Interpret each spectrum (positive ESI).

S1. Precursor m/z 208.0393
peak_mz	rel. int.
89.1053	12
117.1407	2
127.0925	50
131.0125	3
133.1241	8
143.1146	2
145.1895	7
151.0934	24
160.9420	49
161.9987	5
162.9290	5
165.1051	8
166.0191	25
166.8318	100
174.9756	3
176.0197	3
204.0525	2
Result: Likely inorganic or metal-containing ion. This scan alone may not settle the call. RT 12.9 min.

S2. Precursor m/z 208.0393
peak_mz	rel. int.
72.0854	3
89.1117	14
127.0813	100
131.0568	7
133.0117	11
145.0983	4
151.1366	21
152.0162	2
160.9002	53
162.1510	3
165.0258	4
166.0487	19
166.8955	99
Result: Likely inorganic or metal-containing ion. This scan alone may not settle the call. RT 11.8 min.

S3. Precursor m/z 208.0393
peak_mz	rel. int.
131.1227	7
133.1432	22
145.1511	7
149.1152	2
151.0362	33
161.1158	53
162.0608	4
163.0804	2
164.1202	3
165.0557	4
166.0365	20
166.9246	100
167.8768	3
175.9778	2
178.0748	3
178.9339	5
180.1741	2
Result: Likely inorganic or metal-containing ion. This scan alone may not settle the call. RT 11.9 min.

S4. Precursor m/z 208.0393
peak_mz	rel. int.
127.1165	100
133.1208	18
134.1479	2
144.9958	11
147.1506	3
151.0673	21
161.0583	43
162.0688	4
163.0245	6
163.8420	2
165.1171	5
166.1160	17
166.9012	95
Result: Likely inorganic or metal-containing ion. This scan alone may not settle the call. RT 11.9 min.

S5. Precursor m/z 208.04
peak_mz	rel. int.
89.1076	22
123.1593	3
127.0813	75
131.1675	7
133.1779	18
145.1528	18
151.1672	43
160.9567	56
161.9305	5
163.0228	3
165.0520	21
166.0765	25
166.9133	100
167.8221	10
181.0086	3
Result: Likely inorganic or metal-containing ion. This scan alone may not settle the call. RT 12.8 min.

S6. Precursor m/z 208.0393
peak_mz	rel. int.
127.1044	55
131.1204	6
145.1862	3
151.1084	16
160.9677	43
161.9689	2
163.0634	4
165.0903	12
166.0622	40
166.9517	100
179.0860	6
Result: Likely inorganic or metal-containing ion. This scan alone may not settle the call. RT 12.9 min.

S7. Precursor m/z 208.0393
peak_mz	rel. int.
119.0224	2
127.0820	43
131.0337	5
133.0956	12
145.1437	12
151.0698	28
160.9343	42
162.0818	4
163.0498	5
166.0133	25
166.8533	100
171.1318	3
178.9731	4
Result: Likely inorganic or metal-containing ion. This scan alone may not settle the call. RT 12.8 min.

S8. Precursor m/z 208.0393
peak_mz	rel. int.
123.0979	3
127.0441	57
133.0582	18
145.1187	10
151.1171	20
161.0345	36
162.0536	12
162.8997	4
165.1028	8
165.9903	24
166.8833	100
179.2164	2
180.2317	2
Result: Likely inorganic or metal-containing ion. This scan alone may not settle the call. RT 12.9 min.

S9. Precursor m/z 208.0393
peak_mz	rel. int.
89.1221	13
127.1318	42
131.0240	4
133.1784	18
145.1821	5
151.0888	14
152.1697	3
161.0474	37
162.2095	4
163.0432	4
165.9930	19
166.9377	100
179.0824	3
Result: Likely inorganic or metal-containing ion. This scan alone may not settle the call. RT 12.7 min.

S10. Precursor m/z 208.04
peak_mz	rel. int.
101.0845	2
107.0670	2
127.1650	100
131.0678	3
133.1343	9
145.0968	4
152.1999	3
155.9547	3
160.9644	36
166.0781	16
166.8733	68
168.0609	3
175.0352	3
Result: Likely inorganic or metal-containing ion. This scan alone may not settle the call. RT 11.8 min.

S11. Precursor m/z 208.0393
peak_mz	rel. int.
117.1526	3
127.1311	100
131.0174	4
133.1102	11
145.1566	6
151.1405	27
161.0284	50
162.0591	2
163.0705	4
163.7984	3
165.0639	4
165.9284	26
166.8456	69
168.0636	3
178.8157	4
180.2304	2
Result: Likely inorganic or metal-containing ion. This scan alone may not settle the call. RT 11.9 min.

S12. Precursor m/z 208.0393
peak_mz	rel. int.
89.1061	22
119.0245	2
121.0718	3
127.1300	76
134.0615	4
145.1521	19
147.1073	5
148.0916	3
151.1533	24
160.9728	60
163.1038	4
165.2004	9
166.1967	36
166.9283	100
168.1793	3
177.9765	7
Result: Likely inorganic or metal-containing ion. This scan alone may not settle the call. RT 12.8 min.

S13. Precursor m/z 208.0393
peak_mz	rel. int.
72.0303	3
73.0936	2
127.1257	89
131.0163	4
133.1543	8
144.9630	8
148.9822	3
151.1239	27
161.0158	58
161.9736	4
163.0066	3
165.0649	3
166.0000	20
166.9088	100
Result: Likely inorganic or metal-containing ion. This scan alone may not settle the call. RT 11.8 min.

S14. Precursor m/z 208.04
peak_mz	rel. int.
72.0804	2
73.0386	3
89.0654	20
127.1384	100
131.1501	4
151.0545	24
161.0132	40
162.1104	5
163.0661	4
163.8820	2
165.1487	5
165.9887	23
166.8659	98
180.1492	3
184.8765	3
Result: Likely inorganic or metal-containing ion. This scan alone may not settle the call. RT 11.9 min.

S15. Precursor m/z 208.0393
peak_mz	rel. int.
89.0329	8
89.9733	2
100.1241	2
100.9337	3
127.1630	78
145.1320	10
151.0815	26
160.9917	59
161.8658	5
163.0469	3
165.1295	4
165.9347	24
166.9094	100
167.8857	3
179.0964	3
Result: Likely inorganic or metal-containing ion. This scan alone may not settle the call. RT 11.9 min.

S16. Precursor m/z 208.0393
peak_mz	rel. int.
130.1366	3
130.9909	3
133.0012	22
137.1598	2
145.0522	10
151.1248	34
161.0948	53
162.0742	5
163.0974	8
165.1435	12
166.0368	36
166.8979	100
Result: Likely inorganic or metal-containing ion. This scan alone may not settle the call. RT 12.8 min.

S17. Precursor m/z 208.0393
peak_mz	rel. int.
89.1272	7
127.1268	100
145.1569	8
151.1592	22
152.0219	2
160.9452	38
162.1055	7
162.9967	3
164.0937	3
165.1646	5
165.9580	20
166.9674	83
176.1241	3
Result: Likely inorganic or metal-containing ion. This scan alone may not settle the call. RT 11.8 min.

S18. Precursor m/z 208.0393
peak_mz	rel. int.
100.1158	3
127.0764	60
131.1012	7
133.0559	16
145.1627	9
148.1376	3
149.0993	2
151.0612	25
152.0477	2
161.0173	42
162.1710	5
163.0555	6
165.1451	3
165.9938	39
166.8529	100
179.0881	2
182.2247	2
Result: Likely inorganic or metal-containing ion. This scan alone may not settle the call. RT 12.9 min.

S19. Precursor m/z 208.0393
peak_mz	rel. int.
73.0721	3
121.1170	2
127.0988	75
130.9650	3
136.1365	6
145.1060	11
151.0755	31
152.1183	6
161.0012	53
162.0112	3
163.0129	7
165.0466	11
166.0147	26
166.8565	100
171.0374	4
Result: Likely inorganic or metal-containing ion. This scan alone may not settle the call. RT 12.8 min.

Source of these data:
Species: Thalassiosira pseudonana
Acquired on: Thermo Scientific LTQ FT Ultra
Preparation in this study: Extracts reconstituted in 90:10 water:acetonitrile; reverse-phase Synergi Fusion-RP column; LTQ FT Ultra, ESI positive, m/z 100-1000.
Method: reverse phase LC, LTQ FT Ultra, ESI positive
Extract: 90:10 water:acetonitrile
Project: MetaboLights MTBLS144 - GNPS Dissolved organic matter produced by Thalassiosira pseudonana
